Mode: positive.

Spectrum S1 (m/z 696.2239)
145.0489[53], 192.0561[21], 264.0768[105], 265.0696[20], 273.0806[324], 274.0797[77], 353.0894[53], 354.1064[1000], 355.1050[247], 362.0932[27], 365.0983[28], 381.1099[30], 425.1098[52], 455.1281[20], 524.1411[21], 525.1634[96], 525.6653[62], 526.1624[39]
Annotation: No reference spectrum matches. Formula candidates: C33H39NNaO14+ (93% of fragment height). Retention 20 s.

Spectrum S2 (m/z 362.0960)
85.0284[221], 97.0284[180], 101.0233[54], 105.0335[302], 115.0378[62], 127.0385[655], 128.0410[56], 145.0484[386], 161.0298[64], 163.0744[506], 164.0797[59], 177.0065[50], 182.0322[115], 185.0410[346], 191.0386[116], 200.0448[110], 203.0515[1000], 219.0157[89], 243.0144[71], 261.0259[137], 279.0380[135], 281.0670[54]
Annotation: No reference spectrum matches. Formula: undetermined. Neutral losses: C6H10O5 to 200.0448, C6H12O6 to 182.0322. Small ions: 115.0378 C5H7O3+, 101.0233 C4H5O3+, 97.0284 C5H5O2+, 85.0284 C4H5O2+. Retention 20 s.

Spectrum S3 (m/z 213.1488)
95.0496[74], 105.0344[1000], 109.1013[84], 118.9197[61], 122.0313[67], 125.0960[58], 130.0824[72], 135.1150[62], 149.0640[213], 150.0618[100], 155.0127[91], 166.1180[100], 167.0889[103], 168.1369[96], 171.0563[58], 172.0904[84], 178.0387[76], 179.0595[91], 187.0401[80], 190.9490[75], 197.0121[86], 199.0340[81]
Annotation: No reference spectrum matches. Formula: undetermined. Small ions: 125.0960 C8H13O+, 109.1013 C8H13+, 95.0496 C6H7O+. Retention 324 s.

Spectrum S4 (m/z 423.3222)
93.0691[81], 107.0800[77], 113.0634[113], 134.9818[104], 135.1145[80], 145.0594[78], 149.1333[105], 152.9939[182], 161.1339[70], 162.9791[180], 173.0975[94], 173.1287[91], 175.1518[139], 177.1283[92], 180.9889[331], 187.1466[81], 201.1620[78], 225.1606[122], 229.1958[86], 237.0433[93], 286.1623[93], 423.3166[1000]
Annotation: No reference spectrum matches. Formula: undetermined. Small ions: 93.0691 C7H9+. Retention 595 s.

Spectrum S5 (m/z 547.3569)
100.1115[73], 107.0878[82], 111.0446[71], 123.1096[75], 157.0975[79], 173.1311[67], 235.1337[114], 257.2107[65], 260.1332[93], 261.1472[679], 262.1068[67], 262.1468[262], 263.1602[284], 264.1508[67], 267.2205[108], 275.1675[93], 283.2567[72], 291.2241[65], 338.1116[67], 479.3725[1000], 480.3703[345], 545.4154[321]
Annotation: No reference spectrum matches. Formula: undetermined. Small ions: 173.1311 C13H17+, 100.1115 C6H14N+. Retention 636 s.

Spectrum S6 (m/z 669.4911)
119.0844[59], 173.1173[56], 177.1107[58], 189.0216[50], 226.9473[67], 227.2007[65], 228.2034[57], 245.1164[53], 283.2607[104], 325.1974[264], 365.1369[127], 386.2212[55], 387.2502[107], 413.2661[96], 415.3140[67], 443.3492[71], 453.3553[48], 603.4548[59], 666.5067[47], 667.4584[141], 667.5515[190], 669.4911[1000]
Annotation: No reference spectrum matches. Formula: undetermined. Small ions: 173.1173 C9H17O3+, 119.0844 C9H11+. Retention 641 s.

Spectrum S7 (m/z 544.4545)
111.0814[64], 114.1343[56], 137.1370[80], 147.1165[63] = C11H15+, 151.1088[73], 159.0788[71], 163.1108[65] = C11H15O+, 194.1315[64], 199.1697[71] = C12H23O2+, 227.1990[133] = C14H27O2+, 233.1142[420], 241.1702[60], 241.2238[59], 257.1516[121] = C17H21O2+, 261.1478[1000] = C16H21O3+, 262.1520[186], 263.1613[457], 284.2650[63], 289.1246[63], 334.1427[61], 337.1103[86], 542.1353[57]
Annotation: Best ion formula, uncertain: C31H62NO6+. Confidence 0.57. Retention 656 s.

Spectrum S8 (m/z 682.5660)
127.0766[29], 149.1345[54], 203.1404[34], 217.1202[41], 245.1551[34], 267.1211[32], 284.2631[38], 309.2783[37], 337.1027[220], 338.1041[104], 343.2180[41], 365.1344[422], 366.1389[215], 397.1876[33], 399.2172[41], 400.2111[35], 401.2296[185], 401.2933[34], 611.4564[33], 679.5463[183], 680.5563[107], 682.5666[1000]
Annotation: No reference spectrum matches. Formula: undetermined. Retention 658 s.

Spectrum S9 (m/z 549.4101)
95.0824[81], 100.1093[58], 123.0855[53], 127.1120[313] = C8H15O+, 137.1348[59], 155.1414[267], 156.1494[170], 183.1712[98], 221.1552[72], 233.0804[53], 236.1279[100], 269.1505[54], 327.2570[65], 328.2550[120], 355.2797[726] = C19H40NaO4+ (C12H18O2 lost), 356.2863[70], 377.2620[338], 383.3106[468] = C21H44NaO4+ (C10H14O2 lost), 384.3150[137], 405.2967[130] = C23H42NaO4+ (C8H16O2 lost), 547.4246[173], 549.4081[1000] = C31H58NaO6+ (precursor)
Annotation: Likely formula C31H58O6 ([M+Na]+, ion C31H58NaO6+). A better scan would help confirm this. Confidence 0.74. Retention 695 s.

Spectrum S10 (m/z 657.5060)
109.1025[38], 147.1176[61], 151.1455[38], 186.1356[39], 195.1222[33], 227.1427[33], 309.2769[1000] = C20H37O2+, 310.2805[215], 311.2924[143] = C20H39O2+, 319.1827[43], 345.1988[63], 366.1441[36], 371.2538[210], 373.1872[39], 373.2344[498] = C23H33O4+, 374.2345[123], 388.2508[43], 511.4261[55] = C38H55+ (C3H14O6 lost), 621.4135[46], 654.5084[73], 655.5303[188], 657.5024[331] = C41H69O6+ (precursor)
Annotation: Best ion formula, uncertain: C41H69O6+. Confidence 0.57. Retention 719 s.

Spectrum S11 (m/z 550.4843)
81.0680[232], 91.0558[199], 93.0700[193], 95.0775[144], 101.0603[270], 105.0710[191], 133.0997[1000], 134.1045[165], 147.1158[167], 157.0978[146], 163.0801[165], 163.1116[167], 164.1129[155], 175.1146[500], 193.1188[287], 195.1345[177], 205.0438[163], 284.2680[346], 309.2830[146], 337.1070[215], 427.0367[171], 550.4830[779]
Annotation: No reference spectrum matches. Formula: undetermined. Small ions: 163.1116 C11H15O+, 147.1158 C11H15+, 93.0700 C7H9+. Retention 749 s.

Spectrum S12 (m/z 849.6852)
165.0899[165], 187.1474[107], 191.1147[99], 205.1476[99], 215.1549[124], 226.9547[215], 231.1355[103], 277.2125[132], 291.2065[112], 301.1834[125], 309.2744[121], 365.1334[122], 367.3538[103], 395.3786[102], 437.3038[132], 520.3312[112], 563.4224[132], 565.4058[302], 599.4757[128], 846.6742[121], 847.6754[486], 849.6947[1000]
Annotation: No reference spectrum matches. Formula: undetermined. Retention 753 s.

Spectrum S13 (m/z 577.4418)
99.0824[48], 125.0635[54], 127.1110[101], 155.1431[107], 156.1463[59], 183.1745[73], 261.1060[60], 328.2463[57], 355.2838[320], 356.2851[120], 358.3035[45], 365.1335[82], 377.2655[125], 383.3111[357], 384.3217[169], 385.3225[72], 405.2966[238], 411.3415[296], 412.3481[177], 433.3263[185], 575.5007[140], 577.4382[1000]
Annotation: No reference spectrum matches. Formula: undetermined. Small ions: 155.1431 C10H19O+. Retention 758 s.

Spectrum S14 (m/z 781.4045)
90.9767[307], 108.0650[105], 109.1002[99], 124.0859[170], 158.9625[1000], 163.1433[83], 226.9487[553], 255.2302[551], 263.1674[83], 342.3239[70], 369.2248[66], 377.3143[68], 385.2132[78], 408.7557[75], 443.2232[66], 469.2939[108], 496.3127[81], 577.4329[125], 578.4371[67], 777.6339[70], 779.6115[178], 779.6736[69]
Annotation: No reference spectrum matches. Formula: undetermined. Small ions: 163.1433 C7H19N2O2+, 124.0859 C6H10N3+, 109.1002 C8H13+, 108.0650 C3H10NO3+. Retention 761 s.

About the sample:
Sample origin: Homo sapiens
Instrument: maXis
Study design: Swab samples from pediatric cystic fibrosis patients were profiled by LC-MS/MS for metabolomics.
Clinical group: pediatric cystic fibrosis
Method: maXis LC-MS/MS
Study: Pediatric CF samples
